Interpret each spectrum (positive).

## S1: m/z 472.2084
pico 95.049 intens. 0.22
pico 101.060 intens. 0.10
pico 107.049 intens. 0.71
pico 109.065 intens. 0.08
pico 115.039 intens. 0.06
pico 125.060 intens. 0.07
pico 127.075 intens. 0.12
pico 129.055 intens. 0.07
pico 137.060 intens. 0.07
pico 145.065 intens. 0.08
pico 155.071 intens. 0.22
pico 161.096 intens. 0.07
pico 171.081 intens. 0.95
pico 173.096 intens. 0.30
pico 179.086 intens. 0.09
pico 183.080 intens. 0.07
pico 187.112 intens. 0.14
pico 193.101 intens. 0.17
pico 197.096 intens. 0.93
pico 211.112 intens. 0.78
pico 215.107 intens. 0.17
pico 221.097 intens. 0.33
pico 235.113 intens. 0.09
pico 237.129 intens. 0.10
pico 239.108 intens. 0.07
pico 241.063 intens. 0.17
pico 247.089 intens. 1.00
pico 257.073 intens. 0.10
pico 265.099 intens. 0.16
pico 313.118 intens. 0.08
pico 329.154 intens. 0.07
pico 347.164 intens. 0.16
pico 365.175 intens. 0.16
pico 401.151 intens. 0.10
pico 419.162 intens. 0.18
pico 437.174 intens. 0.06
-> Best ion formula, uncertain: C23H35ClNO7+. Observed at 452 s.
Fragment ions: 437.174 = C23H30ClO6+; 419.162 = C23H28ClO5+; 401.151 = C23H26ClO4+; 347.164 = C20H26ClNO2+•; 265.099 = C15H18ClO2+; 257.073 = C16H14ClO+; 247.089 = C15H16ClO+; 241.063 = C12H14ClO3+; 239.108 = C16H15O2+; 221.097 = C16H13O+; 215.107 = C14H15O2+; 211.112 = C15H15O+; 197.096 = C14H13O+; 193.101 = C15H13+; 187.112 = C13H15O+; 183.080 = C13H11O+; 179.086 = C14H11+; 173.096 = C12H13O+; 171.081 = C12H11O+; 161.096 = C11H13O+; 155.071 = C8H11O3+; 145.065 = C10H9O+; 137.060 = C8H9O2+; 129.055 = C6H9O3+; 127.075 = C7H11O2+; 125.060 = C7H9O2+; 115.039 = C5H7O3+; 109.065 = C7H9O+; 107.049 = C7H7O+; 101.060 = C5H9O2+; 95.049 = C6H7O+

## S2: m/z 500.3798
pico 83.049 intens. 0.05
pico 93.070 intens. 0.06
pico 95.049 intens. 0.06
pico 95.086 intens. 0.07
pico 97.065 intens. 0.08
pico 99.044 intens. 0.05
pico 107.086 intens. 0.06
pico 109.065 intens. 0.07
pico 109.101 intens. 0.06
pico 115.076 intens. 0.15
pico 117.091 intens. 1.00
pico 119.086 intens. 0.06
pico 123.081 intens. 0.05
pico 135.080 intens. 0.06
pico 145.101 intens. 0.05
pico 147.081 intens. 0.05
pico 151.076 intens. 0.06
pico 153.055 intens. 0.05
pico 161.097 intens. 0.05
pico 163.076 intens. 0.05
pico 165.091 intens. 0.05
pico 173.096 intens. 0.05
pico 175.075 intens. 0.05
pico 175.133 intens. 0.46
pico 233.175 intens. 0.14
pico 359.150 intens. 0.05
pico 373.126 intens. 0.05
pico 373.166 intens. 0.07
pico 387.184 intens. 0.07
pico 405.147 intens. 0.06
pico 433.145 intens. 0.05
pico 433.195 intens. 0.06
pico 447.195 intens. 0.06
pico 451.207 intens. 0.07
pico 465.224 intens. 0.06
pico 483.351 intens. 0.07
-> Likely PPG (8), CC(O)COC(C)COC(C)COC(C)COC(C)COC(C)COC(C)COC(C)CO or a close isomer (C24H50O9, [M+NH4]+). Observed at 455 s.
Fragment ions: 233.175 = C12H25O4+; 175.133 = C9H19O3+; 175.075 = C11H11O2+; 173.096 = C12H13O+; 165.091 = C10H13O2+; 163.076 = C10H11O2+; 161.097 = C11H13O+; 153.055 = C8H9O3+; 151.076 = C9H11O2+; 147.081 = C10H11O+; 145.101 = C11H13+; 135.080 = C9H11O+; 123.081 = C8H11O+; 119.086 = C9H11+; 117.091 = C6H13O2+; 115.076 = C6H11O2+; 109.101 = C8H13+; 109.065 = C7H9O+; 107.086 = C8H11+; 99.044 = C5H7O2+; 97.065 = C6H9O+; 95.086 = C7H11+; 95.049 = C6H7O+; 93.070 = C7H9+; 83.049 = C5H7O+
Candidates for C24H50O9 [M+NH4]+, with the chance of each: PPG (8), CC(O)COC(C)COC(C)COC(C)COC(C)COC(C)COC(C)COC(C)CO: 0.21; something else: 0.79

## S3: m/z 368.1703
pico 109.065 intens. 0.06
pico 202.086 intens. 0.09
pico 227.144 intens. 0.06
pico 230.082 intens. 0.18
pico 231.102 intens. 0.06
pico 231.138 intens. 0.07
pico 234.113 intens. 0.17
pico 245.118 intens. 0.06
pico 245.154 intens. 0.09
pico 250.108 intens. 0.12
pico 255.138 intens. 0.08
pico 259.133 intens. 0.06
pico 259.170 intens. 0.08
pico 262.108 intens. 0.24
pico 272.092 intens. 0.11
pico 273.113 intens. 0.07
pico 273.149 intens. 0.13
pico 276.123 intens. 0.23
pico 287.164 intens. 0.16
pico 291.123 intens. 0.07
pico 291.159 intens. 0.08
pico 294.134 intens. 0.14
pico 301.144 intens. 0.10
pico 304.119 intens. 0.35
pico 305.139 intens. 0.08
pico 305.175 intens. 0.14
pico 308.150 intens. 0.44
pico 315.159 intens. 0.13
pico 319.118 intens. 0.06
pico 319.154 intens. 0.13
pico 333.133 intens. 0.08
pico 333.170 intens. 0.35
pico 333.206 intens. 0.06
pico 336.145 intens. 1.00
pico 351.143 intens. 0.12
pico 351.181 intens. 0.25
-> Likely formula C18H25NO7 ([M+H]+, ion C18H26NO7+). Observed at 445 s.
Fragment ions: 336.145 = C17H22NO6+; 333.133 = C18H21O6+; 319.118 = C17H19O6+; 308.150 = C16H22NO5+; 305.139 = C17H21O5+; 304.119 = C16H18NO5+; 294.134 = C15H20NO5+; 291.159 = C17H23O4+; 291.123 = C16H19O5+; 276.123 = C15H18NO4+; 273.149 = C17H21O3+; 273.113 = C16H17O4+; 272.092 = C15H14NO4+; 262.108 = C14H16NO4+; 259.170 = C17H23O2+; 259.133 = C16H19O3+; 255.138 = C17H19O2+; 250.108 = C13H16NO4+; 245.154 = C16H21O2+; 245.118 = C15H17O3+; 234.113 = C13H16NO3+; 231.138 = C15H19O2+; 231.102 = C14H15O3+; 227.144 = C16H19O+; 202.086 = C12H12NO2+; 109.065 = C7H9O+

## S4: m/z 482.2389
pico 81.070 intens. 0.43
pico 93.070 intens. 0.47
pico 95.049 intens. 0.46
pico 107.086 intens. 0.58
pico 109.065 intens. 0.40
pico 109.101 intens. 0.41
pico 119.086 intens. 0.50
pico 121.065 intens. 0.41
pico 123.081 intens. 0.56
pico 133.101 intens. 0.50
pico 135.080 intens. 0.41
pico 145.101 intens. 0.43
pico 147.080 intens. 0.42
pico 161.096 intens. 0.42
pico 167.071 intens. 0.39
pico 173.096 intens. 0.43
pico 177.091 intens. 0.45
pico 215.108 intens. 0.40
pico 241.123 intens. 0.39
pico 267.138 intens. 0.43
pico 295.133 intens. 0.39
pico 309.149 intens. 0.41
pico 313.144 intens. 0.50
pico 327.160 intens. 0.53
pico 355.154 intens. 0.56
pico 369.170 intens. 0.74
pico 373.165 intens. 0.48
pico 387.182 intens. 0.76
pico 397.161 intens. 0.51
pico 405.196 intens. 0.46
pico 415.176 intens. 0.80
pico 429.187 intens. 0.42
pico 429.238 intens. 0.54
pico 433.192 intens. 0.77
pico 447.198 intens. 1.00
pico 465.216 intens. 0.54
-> Likely formula C24H32O9 ([M+NH4]+, ion C24H36NO9+). This scan alone may not settle the call. Observed at 461 s.
Fragment ions: 415.176 = C23H27O7+; 373.165 = C21H25O6+; 369.170 = C22H25O5+; 355.154 = C21H23O5+; 241.123 = C16H17O2+; 215.108 = C14H15O2+; 177.091 = C11H13O2+; 173.096 = C12H13O+; 167.071 = C9H11O3+; 161.096 = C11H13O+; 147.080 = C10H11O+; 145.101 = C11H13+; 135.080 = C9H11O+; 133.101 = C10H13+; 123.081 = C8H11O+; 121.065 = C8H9O+; 119.086 = C9H11+; 109.101 = C8H13+; 109.065 = C7H9O+; 107.086 = C8H11+; 95.049 = C6H7O+; 93.070 = C7H9+; 81.070 = C6H9+

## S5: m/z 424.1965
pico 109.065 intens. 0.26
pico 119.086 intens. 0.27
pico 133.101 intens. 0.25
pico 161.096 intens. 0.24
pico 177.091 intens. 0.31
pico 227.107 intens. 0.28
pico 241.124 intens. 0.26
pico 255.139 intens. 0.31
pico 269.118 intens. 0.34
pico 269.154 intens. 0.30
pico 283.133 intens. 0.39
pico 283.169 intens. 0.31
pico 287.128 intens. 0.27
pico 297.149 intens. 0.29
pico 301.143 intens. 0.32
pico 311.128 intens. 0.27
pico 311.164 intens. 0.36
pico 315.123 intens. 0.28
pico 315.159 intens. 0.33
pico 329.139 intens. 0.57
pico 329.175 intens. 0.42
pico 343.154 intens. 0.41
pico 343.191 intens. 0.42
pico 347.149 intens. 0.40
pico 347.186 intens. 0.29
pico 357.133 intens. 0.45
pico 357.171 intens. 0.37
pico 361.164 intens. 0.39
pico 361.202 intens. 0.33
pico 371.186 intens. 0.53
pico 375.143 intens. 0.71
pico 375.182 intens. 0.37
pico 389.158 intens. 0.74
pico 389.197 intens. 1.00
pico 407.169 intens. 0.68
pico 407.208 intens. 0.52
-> Likely formula C21H26O8 ([M+NH4]+, ion C21H30NO8+). Observed at 447 s.
Fragment ions: 375.143 = C20H23O7+; 361.164 = C20H25O6+; 357.133 = C20H21O6+; 347.186 = C20H27O5+; 347.149 = C19H23O6+; 343.154 = C20H23O5+; 329.175 = C20H25O4+; 329.139 = C19H21O5+; 315.159 = C19H23O4+; 315.123 = C18H19O5+; 311.164 = C20H23O3+; 311.128 = C19H19O4+; 301.143 = C18H21O4+; 297.149 = C19H21O3+; 287.128 = C17H19O4+; 283.169 = C19H23O2+; 283.133 = C18H19O3+; 269.154 = C18H21O2+; 255.139 = C17H19O2+; 241.124 = C16H17O2+; 227.107 = C15H15O2+; 177.091 = C11H13O2+; 161.096 = C11H13O+; 133.101 = C10H13+; 119.086 = C9H11+; 109.065 = C7H9O+

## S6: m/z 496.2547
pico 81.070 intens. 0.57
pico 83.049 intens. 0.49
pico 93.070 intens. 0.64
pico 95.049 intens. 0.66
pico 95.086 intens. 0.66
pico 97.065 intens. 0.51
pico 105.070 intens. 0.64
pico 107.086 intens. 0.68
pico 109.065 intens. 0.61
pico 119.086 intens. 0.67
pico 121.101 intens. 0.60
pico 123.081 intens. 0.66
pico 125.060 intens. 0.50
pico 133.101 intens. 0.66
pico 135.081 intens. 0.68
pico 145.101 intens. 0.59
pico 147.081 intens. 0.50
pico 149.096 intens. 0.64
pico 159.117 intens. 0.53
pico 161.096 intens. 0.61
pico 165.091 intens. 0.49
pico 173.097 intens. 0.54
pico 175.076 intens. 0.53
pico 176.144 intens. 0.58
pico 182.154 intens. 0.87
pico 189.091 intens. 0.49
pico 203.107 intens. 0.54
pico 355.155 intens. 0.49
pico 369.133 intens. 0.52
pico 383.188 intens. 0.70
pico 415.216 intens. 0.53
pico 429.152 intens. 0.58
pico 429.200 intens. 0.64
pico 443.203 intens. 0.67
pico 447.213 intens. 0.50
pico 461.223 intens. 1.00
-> Composition C25H38NO9+; not identified further. Observed at 462 s.
Fragment ions: 429.200 = C20H31NO9+•; 203.107 = C13H15O2+; 189.091 = C12H13O2+; 182.154 = C11H20NO+; 176.144 = C12H18N+; 175.076 = C11H11O2+; 173.097 = C12H13O+; 165.091 = C10H13O2+; 161.096 = C11H13O+; 159.117 = C12H15+; 149.096 = C10H13O+; 147.081 = C10H11O+; 145.101 = C11H13+; 135.081 = C9H11O+; 133.101 = C10H13+; 125.060 = C7H9O2+; 123.081 = C8H11O+; 121.101 = C9H13+; 119.086 = C9H11+; 109.065 = C7H9O+; 107.086 = C8H11+; 105.070 = C8H9+; 97.065 = C6H9O+; 95.086 = C7H11+; 95.049 = C6H7O+; 93.070 = C7H9+; 83.049 = C5H7O+; 81.070 = C6H9+

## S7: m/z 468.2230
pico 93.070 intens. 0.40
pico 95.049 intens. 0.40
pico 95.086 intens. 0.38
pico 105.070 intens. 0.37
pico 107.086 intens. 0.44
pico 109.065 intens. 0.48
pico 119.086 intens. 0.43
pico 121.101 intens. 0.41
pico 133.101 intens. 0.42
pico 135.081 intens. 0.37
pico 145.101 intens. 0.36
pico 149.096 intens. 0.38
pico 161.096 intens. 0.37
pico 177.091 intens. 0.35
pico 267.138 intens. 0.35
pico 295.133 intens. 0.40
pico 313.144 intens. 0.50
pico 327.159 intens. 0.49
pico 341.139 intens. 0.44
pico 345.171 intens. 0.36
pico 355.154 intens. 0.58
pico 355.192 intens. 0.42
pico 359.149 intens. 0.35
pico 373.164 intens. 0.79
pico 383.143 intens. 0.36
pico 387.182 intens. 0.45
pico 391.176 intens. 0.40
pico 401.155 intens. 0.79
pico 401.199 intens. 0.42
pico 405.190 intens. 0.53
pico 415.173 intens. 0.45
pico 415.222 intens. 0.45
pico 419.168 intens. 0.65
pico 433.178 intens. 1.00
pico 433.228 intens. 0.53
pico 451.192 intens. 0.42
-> Composition C23H34NO9+; not identified further. Observed at 460 s.
Fragment ions: 415.222 = C20H33NO8+•; 391.176 = C21H27O7+; 387.182 = C22H27O6+; 373.164 = C21H25O6+; 359.149 = C20H23O6+; 355.192 = C22H27O4+; 355.154 = C21H23O5+; 345.171 = C20H25O5+; 341.139 = C20H21O5+; 327.159 = C20H23O4+; 177.091 = C11H13O2+; 161.096 = C11H13O+; 149.096 = C10H13O+; 145.101 = C11H13+; 135.081 = C9H11O+; 133.101 = C10H13+; 121.101 = C9H13+; 119.086 = C9H11+; 109.065 = C7H9O+; 107.086 = C8H11+; 105.070 = C8H9+; 95.086 = C7H11+; 95.049 = C6H7O+; 93.070 = C7H9+

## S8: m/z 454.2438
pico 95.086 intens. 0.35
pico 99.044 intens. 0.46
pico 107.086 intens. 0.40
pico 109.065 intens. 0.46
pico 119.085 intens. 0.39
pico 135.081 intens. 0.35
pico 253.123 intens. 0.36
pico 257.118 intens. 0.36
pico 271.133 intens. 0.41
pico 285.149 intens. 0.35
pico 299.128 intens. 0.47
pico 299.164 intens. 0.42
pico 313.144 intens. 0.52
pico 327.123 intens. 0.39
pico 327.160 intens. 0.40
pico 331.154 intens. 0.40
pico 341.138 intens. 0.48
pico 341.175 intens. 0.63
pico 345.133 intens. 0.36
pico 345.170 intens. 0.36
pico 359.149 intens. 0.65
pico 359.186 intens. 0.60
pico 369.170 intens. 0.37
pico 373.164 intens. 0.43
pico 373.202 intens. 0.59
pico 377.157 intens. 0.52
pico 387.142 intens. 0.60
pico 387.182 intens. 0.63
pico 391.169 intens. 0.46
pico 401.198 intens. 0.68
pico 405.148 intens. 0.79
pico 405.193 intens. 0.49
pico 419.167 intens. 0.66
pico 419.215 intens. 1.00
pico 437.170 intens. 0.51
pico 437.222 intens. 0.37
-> Composition C23H36NO8+; not identified further. Observed at 449 s.

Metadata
Source given for the study: Ocean Environmental Samples
Mass spectrometer: Q Exactive
Method: Q Exactive
Project: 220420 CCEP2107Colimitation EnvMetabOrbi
